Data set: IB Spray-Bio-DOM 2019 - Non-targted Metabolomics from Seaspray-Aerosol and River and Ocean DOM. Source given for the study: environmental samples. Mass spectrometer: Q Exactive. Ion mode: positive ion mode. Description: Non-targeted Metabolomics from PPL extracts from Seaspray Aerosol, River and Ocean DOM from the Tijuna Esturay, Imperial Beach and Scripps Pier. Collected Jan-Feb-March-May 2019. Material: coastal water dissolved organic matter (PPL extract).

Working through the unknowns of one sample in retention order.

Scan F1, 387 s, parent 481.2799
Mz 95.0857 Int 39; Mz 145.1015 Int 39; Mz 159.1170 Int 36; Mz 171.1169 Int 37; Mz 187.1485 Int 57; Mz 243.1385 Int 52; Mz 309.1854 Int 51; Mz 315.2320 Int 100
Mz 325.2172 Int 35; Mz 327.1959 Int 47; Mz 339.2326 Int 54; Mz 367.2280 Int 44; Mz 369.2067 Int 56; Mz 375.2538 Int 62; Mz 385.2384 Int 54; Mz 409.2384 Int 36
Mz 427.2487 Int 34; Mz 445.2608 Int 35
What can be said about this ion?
Tentative composition C26H41O8+.
Peak assignments: 95.0857: C7H11+; 145.1015: C11H13+; 159.1170: C12H15+; 171.1169: C13H15+; 187.1485: C14H19+; 243.1385: C16H19O2+; 315.2320: C21H31O2+; 339.2326: C23H31O2+; 367.2280: C24H31O3+; 369.2067: C23H29O4+; 375.2538: C23H35O4+; 385.2384: C24H33O4+ (loss of C2H8O4); 409.2384: C26H33O4+ (loss of H8O4); 427.2487: C26H35O5+ (loss of 3 H2O)

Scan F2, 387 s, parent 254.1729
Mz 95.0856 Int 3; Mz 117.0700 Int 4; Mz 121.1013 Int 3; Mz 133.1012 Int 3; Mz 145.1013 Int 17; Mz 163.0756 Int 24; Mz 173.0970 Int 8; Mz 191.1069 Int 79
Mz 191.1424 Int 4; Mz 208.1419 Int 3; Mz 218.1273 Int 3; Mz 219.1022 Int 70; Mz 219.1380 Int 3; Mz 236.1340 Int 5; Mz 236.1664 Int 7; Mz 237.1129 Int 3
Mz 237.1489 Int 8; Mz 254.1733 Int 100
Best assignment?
Composition C12H25NNaO3+; not identified further. This ion alone may not settle the call. Much of the strong signal is not assigned to this ion.

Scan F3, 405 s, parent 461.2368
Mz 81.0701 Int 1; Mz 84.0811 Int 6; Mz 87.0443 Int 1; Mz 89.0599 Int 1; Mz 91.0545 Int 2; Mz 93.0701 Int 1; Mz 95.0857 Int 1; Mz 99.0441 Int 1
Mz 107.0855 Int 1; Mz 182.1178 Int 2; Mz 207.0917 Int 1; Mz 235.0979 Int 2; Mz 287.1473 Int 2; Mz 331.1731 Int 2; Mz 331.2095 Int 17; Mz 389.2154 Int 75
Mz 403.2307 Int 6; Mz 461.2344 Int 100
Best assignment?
Tentative composition C20H38NaO10+.
Peak assignments: 331.2095: C15H32NaO6+; 389.2154: C17H34NaO8+ (loss of C3H4O2); 403.2307: C18H36NaO8+ (loss of C2H2O2); 461.2344: C20H38NaO10+ (precursor)
Ranked candidates for C20H38O10 [M+Na]+: C=CCOCCOCCOCCOCCOCCOCCOCCOCCC(=O)O, p=0.18; C=CC(=O)OCCOCCOCCOCCOCCOCCOCCOCCOC, p=0.11; none of these, p=0.71

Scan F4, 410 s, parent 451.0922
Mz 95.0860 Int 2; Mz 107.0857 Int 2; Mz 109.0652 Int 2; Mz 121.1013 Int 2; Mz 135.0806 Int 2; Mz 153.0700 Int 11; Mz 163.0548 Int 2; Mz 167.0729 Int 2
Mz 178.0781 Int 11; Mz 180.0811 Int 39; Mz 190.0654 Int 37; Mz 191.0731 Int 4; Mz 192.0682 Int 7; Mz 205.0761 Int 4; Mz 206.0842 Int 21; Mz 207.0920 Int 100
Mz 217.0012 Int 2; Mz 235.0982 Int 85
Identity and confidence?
Candidate ion formulas, none certain: C18H19N4O8S+ (score 0.54, explains 100%). Top candidate: [M+H]+ of C18H18N4O8S.

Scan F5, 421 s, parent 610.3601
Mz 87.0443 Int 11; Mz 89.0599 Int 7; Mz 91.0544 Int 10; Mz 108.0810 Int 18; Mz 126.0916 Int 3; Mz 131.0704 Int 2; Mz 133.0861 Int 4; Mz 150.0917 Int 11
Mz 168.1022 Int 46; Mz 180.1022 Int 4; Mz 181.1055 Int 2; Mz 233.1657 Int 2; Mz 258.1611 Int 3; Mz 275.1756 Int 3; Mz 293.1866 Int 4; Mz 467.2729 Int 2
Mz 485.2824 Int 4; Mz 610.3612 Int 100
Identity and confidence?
Tentative composition C33H48N5O6+.
Peak assignments: 87.0443: C4H7O2+; 91.0544: C7H7+; 108.0810: C7H10N+; 126.0916: C7H12NO+; 150.0917: C9H12NO+; 168.1022: C9H14NO2+; 180.1022: C10H14NO2+; 233.1657: C14H21N2O+; 258.1611: C15H20N3O+; 275.1756: C16H23N2O2+; 293.1866: C16H25N2O3+; 610.3612: C33H48N5O6+ (precursor)

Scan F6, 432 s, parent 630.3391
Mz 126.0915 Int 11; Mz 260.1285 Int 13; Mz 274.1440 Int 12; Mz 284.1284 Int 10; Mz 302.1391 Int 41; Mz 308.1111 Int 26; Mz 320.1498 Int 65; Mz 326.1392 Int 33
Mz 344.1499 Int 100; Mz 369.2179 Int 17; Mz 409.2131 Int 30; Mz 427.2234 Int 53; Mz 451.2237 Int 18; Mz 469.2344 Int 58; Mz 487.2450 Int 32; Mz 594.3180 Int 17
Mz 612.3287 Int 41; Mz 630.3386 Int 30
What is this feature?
Precursor loses H2O to 612.3287, 2 H2O to 594.3180. Candidate ion formulas, none certain: C33H48N3O9+ (score 0.74, explains 100%). Top candidate: [M+H]+ of C33H47N3O9. If C33H48N3O9+: assigned ions: 612.3287 C33H46N3O8+, 594.3180 C33H44N3O7+, 487.2450 C26H35N2O7+, 469.2344 C26H33N2O6+, 451.2237 C26H31N2O5+, 427.2234 C24H31N2O5+, 409.2131 C24H29N2O4+, 369.2179 C22H29N2O3+, 344.1499 C19H22NO5+, 326.1392 C19H20NO4+, 320.1498 C17H22NO5+, 302.1391 C17H20NO4+, 284.1284 C17H18NO3+, 274.1440 C16H20NO3+, 260.1285 C15H18NO3+, 126.0915 C7H12NO+.

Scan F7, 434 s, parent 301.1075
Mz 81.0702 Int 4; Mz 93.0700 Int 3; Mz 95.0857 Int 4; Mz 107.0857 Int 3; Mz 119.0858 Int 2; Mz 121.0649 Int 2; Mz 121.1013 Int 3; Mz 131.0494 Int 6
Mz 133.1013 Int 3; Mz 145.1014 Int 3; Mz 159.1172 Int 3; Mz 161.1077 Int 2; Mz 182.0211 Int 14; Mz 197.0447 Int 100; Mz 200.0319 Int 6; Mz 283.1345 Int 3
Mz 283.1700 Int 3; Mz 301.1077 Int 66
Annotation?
[M+H]+ of C17H16O5; a weak lead is COc1cc(O)c(O)c(OC)c1C(=O)C=Cc1ccccc1 or something close to it.
Peak assignments: 131.0494: C9H7O+; 182.0211: C8H6O5+•; 197.0447: C9H9O5+; 301.1077: C17H17O5+ (precursor)

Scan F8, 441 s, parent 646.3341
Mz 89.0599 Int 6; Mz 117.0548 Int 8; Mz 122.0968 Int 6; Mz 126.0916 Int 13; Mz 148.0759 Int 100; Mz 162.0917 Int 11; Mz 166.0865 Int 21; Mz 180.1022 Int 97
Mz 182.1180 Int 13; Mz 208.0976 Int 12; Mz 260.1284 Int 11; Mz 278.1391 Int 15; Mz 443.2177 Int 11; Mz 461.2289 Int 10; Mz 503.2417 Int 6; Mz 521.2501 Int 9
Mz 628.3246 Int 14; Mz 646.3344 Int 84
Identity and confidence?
Precursor loses H2O to 628.3246. Candidate ion formulas, none certain: C33H48N3O10+ (score 0.67, explains 91%). Top candidate: [M+H]+ of C33H47N3O10. If C33H48N3O10+: peaks explained: 628.3246 C33H46N3O9+, 521.2501 C26H37N2O9+, 461.2289 C24H33N2O7+, 443.2177 C24H31N2O6+, 278.1391 C15H20NO4+, 260.1284 C15H18NO3+, 208.0976 C11H14NO3+, 182.1180 C10H16NO2+, 180.1022 C10H14NO2+, 166.0865 C9H12NO2+, 162.0917 C10H12NO+, 148.0759 C9H10NO+, 126.0916 C7H12NO+, 122.0968 C8H12N+, 117.0548 C5H9O3+, 89.0599 C4H9O2+.

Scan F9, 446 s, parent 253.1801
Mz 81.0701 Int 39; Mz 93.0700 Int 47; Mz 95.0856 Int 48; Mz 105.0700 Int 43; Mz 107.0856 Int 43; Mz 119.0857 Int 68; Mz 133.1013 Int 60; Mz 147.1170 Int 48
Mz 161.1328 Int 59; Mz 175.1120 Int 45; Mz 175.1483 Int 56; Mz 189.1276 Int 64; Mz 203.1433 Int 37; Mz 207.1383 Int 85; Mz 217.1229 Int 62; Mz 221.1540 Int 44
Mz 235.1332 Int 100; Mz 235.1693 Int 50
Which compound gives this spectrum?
Composition C15H25O3+; not identified further.
Peak assignments: 81.0701: C6H9+; 93.0700: C7H9+; 95.0856: C7H11+; 105.0700: C8H9+; 107.0856: C8H11+; 119.0857: C9H11+; 133.1013: C10H13+; 147.1170: C11H15+; 161.1328: C12H17+ (loss of C3H8O3); 175.1120: C12H15O+ (loss of C3H10O2); 175.1483: C13H19+ (loss of C2H6O3); 189.1276: C13H17O+ (loss of C2H8O2); 203.1433: C14H19O+ (loss of CH6O2); 207.1383: C13H19O2+ (loss of C2H6O); 221.1540: C14H21O2+ (loss of CH4O); 235.1693: C15H23O2+ (loss of H2O)

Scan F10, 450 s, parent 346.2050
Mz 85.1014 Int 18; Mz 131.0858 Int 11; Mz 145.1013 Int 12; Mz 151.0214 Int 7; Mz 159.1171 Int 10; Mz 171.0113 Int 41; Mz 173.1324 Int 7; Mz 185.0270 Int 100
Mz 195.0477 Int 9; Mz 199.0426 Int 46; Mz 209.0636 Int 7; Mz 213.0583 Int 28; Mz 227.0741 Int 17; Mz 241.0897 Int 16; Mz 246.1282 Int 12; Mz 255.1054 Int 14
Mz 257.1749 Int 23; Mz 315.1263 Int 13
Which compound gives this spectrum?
Tentative composition C17H32NO4S+.
Peak assignments: 85.1014: C6H13+; 131.0858: C10H11+; 145.1013: C11H13+; 151.0214: C8H7OS+; 159.1171: C12H15+; 171.0113: C7H7O3S+; 173.1324: C13H17+; 185.0270: C8H9O3S+; 257.1749: C14H25O4+ (loss of C3H7NS)

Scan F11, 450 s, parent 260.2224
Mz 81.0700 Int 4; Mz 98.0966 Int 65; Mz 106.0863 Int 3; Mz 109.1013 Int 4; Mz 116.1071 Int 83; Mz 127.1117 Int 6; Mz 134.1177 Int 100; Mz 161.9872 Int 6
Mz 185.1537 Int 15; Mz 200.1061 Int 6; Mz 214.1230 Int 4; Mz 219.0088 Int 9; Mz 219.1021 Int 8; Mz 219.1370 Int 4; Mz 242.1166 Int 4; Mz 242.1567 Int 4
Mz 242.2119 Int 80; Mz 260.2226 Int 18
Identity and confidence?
Tentatively N,N-bis(2-hydroxypropyl)octanamide, CCCCCCCC(=O)N(CC(C)O)CC(C)O (C14H29NO3, [M+H]+). Likely class: Fatty Acyls.
Peak assignments: 81.0700: C6H9+; 98.0966: C6H12N+; 109.1013: C8H13+; 116.1071: C6H14NO+; 127.1117: C8H15O+; 134.1177: C6H16NO2+; 185.1537: C11H21O2+ (loss of C3H9NO); 242.2119: C14H28NO2+ (loss of H2O); 260.2226: C14H30NO3+ (precursor)
Ranked candidates for C14H29NO3 [M+H]+: N,N-bis(2-hydroxypropyl)octanamide, CCCCCCCC(=O)N(CC(C)O)CC(C)O, p=0.63; none of these, p=0.37

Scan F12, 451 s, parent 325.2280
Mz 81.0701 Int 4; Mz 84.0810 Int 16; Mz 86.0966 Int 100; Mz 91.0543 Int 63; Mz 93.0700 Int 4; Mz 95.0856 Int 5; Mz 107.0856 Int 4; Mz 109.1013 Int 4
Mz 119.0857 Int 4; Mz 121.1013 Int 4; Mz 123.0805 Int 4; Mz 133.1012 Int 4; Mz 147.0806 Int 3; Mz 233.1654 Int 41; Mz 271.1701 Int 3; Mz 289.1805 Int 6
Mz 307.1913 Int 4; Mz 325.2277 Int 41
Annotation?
[M]+ of C21H29N2O, probably Denatonium, CC[N+](CC)(CC(=O)Nc1c(C)cccc1C)Cc1ccccc1. Likely class: Carboxylic acids and derivatives.
Peak assignments: 81.0701: C6H9+; 84.0810: C5H10N+; 86.0966: C5H12N+; 91.0543: C7H7+ benzyl/tropylium; 95.0856: C7H11+; 107.0856: C8H11+ (*c1c(C)cccc1C); 119.0857: C9H11+; 121.1013: C9H13+; 233.1654: C14H21N2O+ (loss of C7H8); 325.2277: C21H29N2O+ (precursor)
Ranked candidates for C21H29N2O [M]+: Denatonium, CC[N+](CC)(CC(=O)Nc1c(C)cccc1C)Cc1ccccc1, p=0.87; none of these, p=0.13

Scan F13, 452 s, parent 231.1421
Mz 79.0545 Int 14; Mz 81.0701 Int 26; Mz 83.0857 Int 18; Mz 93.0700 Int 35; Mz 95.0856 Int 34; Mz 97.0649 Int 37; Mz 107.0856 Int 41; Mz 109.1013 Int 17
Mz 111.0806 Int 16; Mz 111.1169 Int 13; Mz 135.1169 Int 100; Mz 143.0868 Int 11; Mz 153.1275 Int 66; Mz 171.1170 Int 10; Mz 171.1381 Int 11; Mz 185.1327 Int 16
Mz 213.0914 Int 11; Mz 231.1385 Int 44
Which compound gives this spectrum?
Tentative composition C12H23O2S+.
Peak assignments: 79.0545: C6H7+; 81.0701: C6H9+; 83.0857: C6H11+; 93.0700: C7H9+; 95.0856: C7H11+; 97.0649: C6H9O+; 107.0856: C8H11+; 109.1013: C8H13+; 111.0806: C7H11O+; 111.1169: C8H15+; 135.1169: C10H15+ (loss of C2H8O2S); 153.1275: C10H17O+ (loss of C2H6OS); 171.1381: C10H19O2+ (loss of C2H4S)
Ranked candidates for C12H24O3S [M+H-H2O]+: O=C(CCCCCCCCCO)OCCS (in silico), p=0.10; none of these, p=0.90

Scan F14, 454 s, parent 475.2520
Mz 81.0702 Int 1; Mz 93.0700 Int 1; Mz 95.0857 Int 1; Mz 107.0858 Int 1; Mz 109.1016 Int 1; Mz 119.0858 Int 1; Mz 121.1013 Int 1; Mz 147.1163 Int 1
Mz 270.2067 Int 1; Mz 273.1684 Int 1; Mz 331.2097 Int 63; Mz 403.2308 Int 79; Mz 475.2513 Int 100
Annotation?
Ion C21H40NaO10+, likely [M+Na]+ of C21H40O10; structure open. Likely class: Carboxylic acids and derivatives.
Peak assignments: 331.2097: C15H32NaO6+; 403.2308: C18H36NaO8+ (loss of C3H4O2); 475.2513: C21H40NaO10+ (precursor)

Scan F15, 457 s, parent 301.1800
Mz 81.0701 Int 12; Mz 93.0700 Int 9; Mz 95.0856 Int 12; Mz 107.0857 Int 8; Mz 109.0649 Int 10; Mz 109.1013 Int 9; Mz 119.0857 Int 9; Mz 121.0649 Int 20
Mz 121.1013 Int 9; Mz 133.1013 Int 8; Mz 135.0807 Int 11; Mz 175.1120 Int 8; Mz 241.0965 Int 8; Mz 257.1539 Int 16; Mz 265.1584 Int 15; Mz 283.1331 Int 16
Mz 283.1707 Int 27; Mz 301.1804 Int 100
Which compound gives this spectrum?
Composition C19H25O3+; not identified further. Possibly formed in the source.
Peak assignments: 81.0701: C6H9+; 93.0700: C7H9+; 95.0856: C7H11+; 107.0857: C8H11+; 109.0649: C7H9O+; 109.1013: C8H13+; 119.0857: C9H11+; 121.0649: C8H9O+; 121.1013: C9H13+; 133.1013: C10H13+; 135.0807: C9H11O+; 175.1120: C12H15O+; 257.1539: C17H21O2+ (loss of C2H4O); 265.1584: C19H21O+ (loss of 2 H2O); 301.1804: C19H25O3+ (precursor)

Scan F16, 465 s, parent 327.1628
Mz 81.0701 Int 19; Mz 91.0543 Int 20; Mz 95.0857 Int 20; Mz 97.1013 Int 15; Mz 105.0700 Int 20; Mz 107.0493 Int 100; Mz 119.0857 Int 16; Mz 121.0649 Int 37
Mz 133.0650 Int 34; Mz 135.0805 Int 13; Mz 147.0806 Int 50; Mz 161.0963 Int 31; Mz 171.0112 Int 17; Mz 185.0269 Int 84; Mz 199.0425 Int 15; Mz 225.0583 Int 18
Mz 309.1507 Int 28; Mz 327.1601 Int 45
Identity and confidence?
Tentative composition C17H27O4S+.
Peak assignments: 81.0701: C6H9+; 91.0543: C7H7+; 95.0857: C7H11+; 97.1013: C7H13+; 105.0700: C8H9+; 107.0493: C7H7O+; 119.0857: C9H11+; 121.0649: C8H9O+; 133.0650: C9H9O+; 135.0805: C9H11O+; 147.0806: C10H11O+; 161.0963: C11H13O+; 171.0112: C7H7O3S+; 185.0269: C8H9O3S+; 199.0425: C9H11O3S+; 225.0583: C11H13O3S+; 327.1601: C17H27O4S+ (precursor)

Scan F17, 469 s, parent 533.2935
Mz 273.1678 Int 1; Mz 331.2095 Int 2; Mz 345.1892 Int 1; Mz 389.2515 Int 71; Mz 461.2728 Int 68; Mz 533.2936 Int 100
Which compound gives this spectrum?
Ion C24H46NaO11+, likely [M+Na]+ of C24H46O11; structure open.
Peak assignments: 389.2515: C18H38NaO7+; 461.2728: C21H42NaO9+ (loss of C3H4O2); 533.2936: C24H46NaO11+ (precursor)

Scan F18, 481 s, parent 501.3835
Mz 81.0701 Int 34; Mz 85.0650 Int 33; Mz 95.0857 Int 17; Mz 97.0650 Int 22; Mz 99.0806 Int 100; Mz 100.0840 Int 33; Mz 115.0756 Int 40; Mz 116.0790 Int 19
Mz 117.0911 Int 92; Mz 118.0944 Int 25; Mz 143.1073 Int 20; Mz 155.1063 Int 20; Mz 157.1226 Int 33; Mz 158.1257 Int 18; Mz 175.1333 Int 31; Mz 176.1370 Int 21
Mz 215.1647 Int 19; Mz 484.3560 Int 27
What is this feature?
Precursor loses NH3 to 484.3560. By mass alone: 157.1226 C9H17O2+, 143.1073 C8H15O2+, 117.0911 C6H13O2+, 115.0756 C6H11O2+, 99.0806 C6H11O+, 97.0650 C6H9O+, 95.0857 C7H11+, 85.0650 C5H9O+, 81.0701 C6H9+. Candidate ion formulas, none certain: C26H53N4O3S+ (score 0.42, explains 74%).

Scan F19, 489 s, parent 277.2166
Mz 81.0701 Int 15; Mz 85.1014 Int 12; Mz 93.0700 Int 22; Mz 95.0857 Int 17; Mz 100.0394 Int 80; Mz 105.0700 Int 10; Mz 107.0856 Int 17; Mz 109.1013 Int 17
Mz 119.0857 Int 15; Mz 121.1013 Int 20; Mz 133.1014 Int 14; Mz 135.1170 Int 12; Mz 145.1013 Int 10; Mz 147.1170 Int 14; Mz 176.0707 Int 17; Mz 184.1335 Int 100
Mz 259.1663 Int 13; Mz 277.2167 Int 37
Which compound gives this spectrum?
Composition C18H29O2+; not identified further.

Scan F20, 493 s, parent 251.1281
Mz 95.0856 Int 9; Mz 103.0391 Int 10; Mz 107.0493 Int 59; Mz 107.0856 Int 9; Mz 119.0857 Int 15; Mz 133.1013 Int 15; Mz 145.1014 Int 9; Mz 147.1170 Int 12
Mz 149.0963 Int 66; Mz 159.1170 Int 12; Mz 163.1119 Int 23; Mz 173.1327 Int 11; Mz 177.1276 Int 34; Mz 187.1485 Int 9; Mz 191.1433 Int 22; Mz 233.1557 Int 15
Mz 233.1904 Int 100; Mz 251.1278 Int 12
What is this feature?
Composition C14H19O4+; not identified further.
Peak assignments: 95.0856: C7H11+; 103.0391: C4H7O3+; 107.0493: C7H7O+; 107.0856: C8H11+; 119.0857: C9H11+; 133.1013: C10H13+; 145.1014: C11H13+; 147.1170: C11H15+; 149.0963: C10H13O+; 159.1170: C12H15+ (loss of C2H4O4); 163.1119: C11H15O+ (loss of C3H4O3); 173.1327: C13H17+ (loss of CH2O4); 177.1276: C12H17O+ (loss of C2H2O3); 251.1278: C14H19O4+ (precursor)

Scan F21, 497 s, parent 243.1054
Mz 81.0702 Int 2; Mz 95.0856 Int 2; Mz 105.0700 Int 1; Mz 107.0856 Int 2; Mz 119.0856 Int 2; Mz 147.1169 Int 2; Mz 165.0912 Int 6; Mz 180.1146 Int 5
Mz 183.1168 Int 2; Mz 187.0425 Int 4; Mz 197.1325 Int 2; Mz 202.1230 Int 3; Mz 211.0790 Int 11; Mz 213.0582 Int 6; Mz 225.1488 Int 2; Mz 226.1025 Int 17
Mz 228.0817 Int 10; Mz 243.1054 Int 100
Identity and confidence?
Tentative composition C12H19O3S+.
Peak assignments: 81.0702: C6H9+; 95.0856: C7H11+; 105.0700: C8H9+; 107.0856: C8H11+; 119.0856: C9H11+; 147.1169: C11H15+ (loss of CH4O3S); 165.0912: C10H13O2+ (loss of C2H6OS); 180.1146: C11H16O2+•; 187.0425: C8H11O3S+ (loss of C4H8); 211.0790: C11H15O2S+ (loss of CH4O); 213.0582: C10H13O3S+ (loss of C2H6); 226.1025: C12H18O2S+•; 228.0817: C11H16O3S+•; 243.1054: C12H19O3S+ (precursor)

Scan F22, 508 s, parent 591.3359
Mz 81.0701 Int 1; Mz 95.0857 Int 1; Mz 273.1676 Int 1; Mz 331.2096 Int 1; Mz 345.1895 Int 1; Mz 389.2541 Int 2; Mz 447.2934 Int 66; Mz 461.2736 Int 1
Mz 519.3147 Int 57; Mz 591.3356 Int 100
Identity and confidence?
Tentative composition C27H52NaO12+.
Peak assignments: 447.2934: C21H44NaO8+; 519.3147: C24H48NaO10+ (loss of C3H4O2); 591.3356: C27H52NaO12+ (precursor)

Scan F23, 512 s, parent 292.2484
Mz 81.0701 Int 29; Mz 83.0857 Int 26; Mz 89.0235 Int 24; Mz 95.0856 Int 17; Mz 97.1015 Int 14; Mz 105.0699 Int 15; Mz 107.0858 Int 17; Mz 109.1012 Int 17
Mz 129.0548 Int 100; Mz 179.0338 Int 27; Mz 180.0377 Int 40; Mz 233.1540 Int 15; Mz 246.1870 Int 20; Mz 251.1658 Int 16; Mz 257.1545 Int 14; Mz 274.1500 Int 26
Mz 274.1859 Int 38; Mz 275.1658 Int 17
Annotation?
By mass alone: 89.0235 C3H5O3+, 83.0857 C6H11+, 81.0701 C6H9+.

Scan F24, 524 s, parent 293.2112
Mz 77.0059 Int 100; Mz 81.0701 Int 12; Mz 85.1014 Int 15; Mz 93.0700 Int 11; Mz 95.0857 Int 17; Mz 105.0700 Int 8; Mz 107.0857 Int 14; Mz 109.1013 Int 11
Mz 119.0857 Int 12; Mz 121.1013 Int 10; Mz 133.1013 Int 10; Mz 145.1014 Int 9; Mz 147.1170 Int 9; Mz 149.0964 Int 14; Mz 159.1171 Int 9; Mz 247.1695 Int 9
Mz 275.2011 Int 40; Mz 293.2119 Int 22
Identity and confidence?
Composition C18H29O3+; not identified further.
Peak assignments: 81.0701: C6H9+; 85.1014: C6H13+; 93.0700: C7H9+; 95.0857: C7H11+; 105.0700: C8H9+; 107.0857: C8H11+; 109.1013: C8H13+; 119.0857: C9H11+; 121.1013: C9H13+; 133.1013: C10H13+; 145.1014: C11H13+; 147.1170: C11H15+; 149.0964: C10H13O+; 159.1171: C12H15+; 247.1695: C16H23O2+ (loss of C2H6O); 275.2011: C18H27O2+ (loss of H2O); 293.2119: C18H29O3+ (precursor)

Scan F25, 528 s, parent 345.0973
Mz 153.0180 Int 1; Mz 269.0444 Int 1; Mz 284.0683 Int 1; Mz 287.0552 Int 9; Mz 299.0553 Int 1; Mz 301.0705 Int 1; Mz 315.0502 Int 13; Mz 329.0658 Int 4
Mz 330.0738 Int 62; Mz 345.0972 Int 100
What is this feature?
[M+H]+ of C18H16O7; probably Pachypodol, COc1cc(O)c2c(=O)c(OC)c(-c3ccc(O)c(OC)c3)oc2c1 or a near isomer. Likely class: Flavonoids.
Peak assignments: 287.0552: C15H11O6+ (loss of C3H6O); 315.0502: C16H11O7+ (loss of C2H6); 329.0658: C17H13O7+ (loss of CH4); 330.0738: C17H14O7+•; 345.0972: C18H17O7+ (precursor)
Ranked candidates for C18H16O7 [M+H]+: Pachypodol, COc1cc(O)c2c(=O)c(OC)c(-c3ccc(O)c(OC)c3)oc2c1, p=0.25; Ayanin, COc1cc(O)c2c(=O)c(OC)c(-c3ccc(OC)c(O)c3)oc2c1, p=0.11; none of these, p=0.64
